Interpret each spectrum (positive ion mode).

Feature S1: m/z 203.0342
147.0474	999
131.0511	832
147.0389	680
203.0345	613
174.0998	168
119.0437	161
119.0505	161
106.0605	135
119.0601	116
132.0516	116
Composition C11H7O4+; not identified further. This scan alone may not settle the call. Much of the strong signal is not assigned to this ion. RT = 0.9 min Energy setting: 20.

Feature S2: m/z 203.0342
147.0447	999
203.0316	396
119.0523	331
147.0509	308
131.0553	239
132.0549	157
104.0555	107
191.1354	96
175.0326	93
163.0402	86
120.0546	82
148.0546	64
Ion C11H7O4+, likely [M+H]+ of C11H6O4; structure open. RT = 0.9 min Energy setting: 20.

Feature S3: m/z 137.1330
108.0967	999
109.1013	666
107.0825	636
Composition C10H17+; not identified further. Possibly formed in the source. RT = 1.5 min Energy setting: 20.

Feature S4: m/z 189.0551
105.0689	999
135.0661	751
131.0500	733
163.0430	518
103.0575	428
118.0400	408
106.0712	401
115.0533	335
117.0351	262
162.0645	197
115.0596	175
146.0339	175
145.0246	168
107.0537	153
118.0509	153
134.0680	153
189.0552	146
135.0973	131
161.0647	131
Best ion formula, uncertain: C11H9O3+. The call may need more than this one scan. Much of the strong signal is not assigned to this ion. RT = 1.5 min Energy setting: 20.

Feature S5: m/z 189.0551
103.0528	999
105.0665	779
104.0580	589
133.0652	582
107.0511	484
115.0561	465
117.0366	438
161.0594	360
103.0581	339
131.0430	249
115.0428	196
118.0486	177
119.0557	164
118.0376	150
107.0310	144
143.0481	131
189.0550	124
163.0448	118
Best ion formula, uncertain: C11H9O3+. Much of the strong signal is not assigned to this ion. RT = 1.6 min Energy setting: 20.

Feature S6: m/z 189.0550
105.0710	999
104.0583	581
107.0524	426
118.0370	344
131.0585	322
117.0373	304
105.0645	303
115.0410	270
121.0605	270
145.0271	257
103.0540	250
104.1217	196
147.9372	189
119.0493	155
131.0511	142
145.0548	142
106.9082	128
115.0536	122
Best ion formula, uncertain: C11H9O3+. The call may need more than this one scan. Much of the strong signal is not assigned to this ion. RT = 1.6 min Energy setting: 20.

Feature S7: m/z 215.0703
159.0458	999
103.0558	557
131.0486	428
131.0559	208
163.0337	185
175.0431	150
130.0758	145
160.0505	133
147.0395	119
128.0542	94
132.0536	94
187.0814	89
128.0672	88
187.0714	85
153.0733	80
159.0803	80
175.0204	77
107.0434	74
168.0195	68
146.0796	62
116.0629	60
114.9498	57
Best ion formula, uncertain: C13H11O3+. The call may need more than this one scan. Much of the strong signal is not assigned to this ion. RT = 1.6 min Energy setting: 20.

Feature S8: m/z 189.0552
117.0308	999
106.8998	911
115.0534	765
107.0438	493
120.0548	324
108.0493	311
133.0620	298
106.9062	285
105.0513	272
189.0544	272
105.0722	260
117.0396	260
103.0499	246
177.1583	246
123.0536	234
Best ion formula, uncertain: C11H9O3+. The call may need more than this one scan. Much of the strong signal is not assigned to this ion. RT = 1.6 min Energy setting: 20.

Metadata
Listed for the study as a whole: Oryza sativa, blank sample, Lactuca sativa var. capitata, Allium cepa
Acquired on: Waters Xevo G2 Q-Tof
This injection: biomaterial provider: Hoshi University; organism: Citrus sphaerocarpa; tissue: pericarp
Data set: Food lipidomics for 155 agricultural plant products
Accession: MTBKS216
